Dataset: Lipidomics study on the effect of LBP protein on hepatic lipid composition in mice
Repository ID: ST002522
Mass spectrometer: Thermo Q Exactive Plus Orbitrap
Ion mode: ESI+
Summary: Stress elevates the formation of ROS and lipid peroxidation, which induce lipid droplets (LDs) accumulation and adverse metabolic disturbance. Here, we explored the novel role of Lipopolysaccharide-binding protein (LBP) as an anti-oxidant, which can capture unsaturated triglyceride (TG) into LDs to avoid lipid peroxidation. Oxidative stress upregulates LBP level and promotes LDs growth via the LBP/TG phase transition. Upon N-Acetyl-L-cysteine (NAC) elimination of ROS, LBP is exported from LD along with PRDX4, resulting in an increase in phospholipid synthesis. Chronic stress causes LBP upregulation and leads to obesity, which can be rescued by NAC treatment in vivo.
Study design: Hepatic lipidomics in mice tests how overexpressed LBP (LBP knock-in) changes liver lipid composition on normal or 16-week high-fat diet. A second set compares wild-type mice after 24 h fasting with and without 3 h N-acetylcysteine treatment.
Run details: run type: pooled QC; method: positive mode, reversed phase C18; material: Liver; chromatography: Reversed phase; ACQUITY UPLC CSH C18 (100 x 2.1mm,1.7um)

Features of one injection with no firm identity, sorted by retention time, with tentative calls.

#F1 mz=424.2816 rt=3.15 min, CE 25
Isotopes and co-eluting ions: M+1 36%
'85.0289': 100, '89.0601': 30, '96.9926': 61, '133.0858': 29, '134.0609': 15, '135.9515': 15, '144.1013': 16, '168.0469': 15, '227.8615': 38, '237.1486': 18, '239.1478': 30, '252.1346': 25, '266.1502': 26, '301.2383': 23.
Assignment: Small ions: 89.0601 C4H9O2+, 85.0289 C4H5O2+. Possible markers: 89.0601 (polyethylene glycol unit).

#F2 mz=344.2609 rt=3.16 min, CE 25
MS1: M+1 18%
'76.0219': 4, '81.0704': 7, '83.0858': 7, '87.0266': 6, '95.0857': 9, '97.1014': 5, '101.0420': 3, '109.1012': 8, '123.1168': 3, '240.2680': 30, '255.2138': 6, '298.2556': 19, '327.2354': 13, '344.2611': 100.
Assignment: Likely formula C19H37NO2S ([M+H]+, ion C19H38NO2S+). Likely class: Carboxylic acids and derivatives.
Assigned peaks: 76.0219: C2H6NS+; 81.0704: C6H9+; 83.0858: C6H11+; 87.0266: C4H7S+; 95.0857: C7H11+; 97.1014: C7H13+; 101.0420: C5H9S+; 109.1012: C8H13+; 123.1168: C9H15+; 255.2138: C16H31S+; 327.2354: C19H35O2S+; 344.2611: C19H38NO2S+ (precursor)
Possible structures for C19H37NO2S [M+H]+ (probability): CCCCCCCCCCCCCCCC1NC(C(=O)O)CS1 (in silico) (21%); none of these (79%)

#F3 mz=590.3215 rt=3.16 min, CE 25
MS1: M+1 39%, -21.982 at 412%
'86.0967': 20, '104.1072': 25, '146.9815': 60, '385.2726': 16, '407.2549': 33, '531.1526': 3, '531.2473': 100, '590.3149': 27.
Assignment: Tentatively the lipid LPC 22:6 (C30H50NO7P, [M+Na]+).
Assigned peaks: 86.0967: C5H12N+; 104.1072: C5H14NO+; 146.9815: C2H5NaO4P+; 531.2473: C27H41NaO7P+

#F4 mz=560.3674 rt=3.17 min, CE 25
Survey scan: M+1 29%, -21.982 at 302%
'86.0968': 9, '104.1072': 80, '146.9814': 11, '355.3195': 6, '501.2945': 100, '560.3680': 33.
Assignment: Likely formula C27H56NO7P ([M+Na]+, ion C27H56NNaO7P+). Likely class: Glycerophospholipids.
Assigned peaks: 86.0968: C5H12N+; 104.1072: C5H14NO+; 146.9814: C2H5NaO4P+; 501.2945: C24H47NaO7P+; 560.3680: C27H56NNaO7P+ (precursor)

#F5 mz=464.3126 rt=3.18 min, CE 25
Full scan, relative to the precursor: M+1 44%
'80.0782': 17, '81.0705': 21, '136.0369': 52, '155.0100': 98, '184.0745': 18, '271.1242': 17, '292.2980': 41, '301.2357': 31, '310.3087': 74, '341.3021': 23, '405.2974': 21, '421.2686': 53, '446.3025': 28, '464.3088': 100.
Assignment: Mass differences fit H2O to 446.3025. Small ions: 81.0705 C6H9+.

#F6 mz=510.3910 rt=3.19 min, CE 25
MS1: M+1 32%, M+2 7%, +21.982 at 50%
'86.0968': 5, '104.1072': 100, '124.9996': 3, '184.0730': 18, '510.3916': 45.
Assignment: Probably LPC O-18:0, C26H56NO6P, as [M+H]+.
Assigned peaks: 86.0968: C5H12N+; 104.1072: C5H14NO+; 184.0730: C5H15NO4P+; 510.3916: C26H57NO6P+ (precursor)

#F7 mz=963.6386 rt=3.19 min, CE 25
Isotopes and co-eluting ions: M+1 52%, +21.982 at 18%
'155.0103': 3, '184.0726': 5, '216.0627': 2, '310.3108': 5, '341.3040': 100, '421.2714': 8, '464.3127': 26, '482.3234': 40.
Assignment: The ion is C46H97N2O14P2+.

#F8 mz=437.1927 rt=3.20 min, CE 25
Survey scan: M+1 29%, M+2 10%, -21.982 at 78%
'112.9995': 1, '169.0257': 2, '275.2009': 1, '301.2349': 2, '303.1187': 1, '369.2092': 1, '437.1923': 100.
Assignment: Tentative composition C24H30NaO6+. A better scan would help confirm this.

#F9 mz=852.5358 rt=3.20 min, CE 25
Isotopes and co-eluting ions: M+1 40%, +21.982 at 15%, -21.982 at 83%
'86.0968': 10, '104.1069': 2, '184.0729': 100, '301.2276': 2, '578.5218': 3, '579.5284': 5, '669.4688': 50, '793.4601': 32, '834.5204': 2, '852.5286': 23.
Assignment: Tentative composition C46H79NO11P+. Another ion of the same compound would help confirm this.
Assigned peaks: 86.0968: C5H12N+; 184.0729: C5H15NO4P+

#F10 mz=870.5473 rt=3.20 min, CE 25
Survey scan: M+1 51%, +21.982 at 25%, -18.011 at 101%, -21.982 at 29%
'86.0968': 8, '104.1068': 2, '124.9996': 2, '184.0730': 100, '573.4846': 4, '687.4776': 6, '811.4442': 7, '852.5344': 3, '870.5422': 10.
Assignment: Tentative composition C46H81NO12P+.
Assigned peaks: 86.0968: C5H12N+; 184.0730: C5H15NO4P+; 687.4776: C41H68O6P+; 870.5422: C46H81NO12P+ (precursor)
Possible structures (probability): CCCCCC(O)C=CC1C(=O)CC(O)C1CCCCCCC(=O)OC(COC(=O)CCCCCCCCc1oc(CCC)c(C)c1C)COP(=O)(O)OCC[N+](C)(C)C as [M+H]+ (15%); CCCCCC(O)C=CC1C(=O)CC(O)C1CCCCCCC(=O)OCC(COP(=O)(O)OCC[N+](C)(C)C)OC(=O)CCCCCCCCc1oc(CCC)c(C)c1C as [M+H]+ (8%); CCC=CCC(C=CC1C2CC(OO2)C1CC=CCCCC(=O)OC(COC(=O)CCCCCCCC=CCCCCCCCC)COP(=O)([O-])OCC[N+](C)(C)C)OO as [M+H]+ (3%); none of these (74%)

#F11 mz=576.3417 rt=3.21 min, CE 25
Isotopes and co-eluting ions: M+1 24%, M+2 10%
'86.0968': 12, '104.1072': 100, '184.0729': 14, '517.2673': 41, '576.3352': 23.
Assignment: Tentatively CCCCCCCCCCCCCCCCCC(=O)OCC(O)COP(=O)([O-])OCCC[N+](C)(C)C or a related isomer (C27H56NO7P, [M+K]+). Another ion of the same compound would help confirm this.
Assigned peaks: 86.0968: C5H12N+; 104.1072: C5H14NO+

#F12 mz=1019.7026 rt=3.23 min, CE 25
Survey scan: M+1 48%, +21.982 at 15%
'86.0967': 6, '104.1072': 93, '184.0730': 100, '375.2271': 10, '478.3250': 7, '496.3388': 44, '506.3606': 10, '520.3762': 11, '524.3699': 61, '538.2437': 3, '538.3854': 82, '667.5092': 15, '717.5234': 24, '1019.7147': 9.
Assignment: Small ions: 104.1072 C5H14NO+, 86.0967 C5H12N+. Possible markers: 104.1072 (choline).

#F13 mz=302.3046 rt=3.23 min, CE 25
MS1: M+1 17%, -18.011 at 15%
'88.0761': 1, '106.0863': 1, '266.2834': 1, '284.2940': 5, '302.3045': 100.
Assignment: The ion is C18H40NO2+.

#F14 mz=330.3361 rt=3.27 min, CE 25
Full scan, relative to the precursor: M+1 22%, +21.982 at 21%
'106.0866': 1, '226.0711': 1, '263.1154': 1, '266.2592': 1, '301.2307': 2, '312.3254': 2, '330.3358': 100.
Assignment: Tentative composition C20H44NO2+.

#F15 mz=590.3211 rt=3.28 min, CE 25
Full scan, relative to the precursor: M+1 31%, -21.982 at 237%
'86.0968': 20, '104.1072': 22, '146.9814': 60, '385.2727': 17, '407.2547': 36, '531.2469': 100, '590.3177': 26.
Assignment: The ion is C30H50NNaO7P+. Likely class: Glycerophospholipids.
Assigned peaks: 86.0968: C5H12N+; 104.1072: C5H14NO+; 146.9814: C2H5NaO4P+; 590.3177: C30H50NNaO7P+ (precursor)
